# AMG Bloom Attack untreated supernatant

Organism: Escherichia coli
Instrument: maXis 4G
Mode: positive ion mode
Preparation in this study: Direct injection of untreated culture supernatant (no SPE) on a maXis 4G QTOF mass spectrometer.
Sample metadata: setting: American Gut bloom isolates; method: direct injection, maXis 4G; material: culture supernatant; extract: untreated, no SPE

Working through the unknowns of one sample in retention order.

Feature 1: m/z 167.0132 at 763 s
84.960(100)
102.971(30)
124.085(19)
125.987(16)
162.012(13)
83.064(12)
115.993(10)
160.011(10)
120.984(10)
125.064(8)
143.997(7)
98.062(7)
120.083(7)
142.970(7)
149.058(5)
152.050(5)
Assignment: Likely calcium adduct ion: CaC5H7N2O2+. Estimated probability 0.89.

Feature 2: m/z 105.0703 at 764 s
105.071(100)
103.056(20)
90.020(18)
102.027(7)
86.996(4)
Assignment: Tentative composition C8H9+. This scan alone may not settle the call.

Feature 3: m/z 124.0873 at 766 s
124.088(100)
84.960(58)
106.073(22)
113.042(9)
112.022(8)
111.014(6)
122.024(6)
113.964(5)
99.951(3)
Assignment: Ion formula C6H10N3+; adduct and structure open. This scan alone may not settle the call.
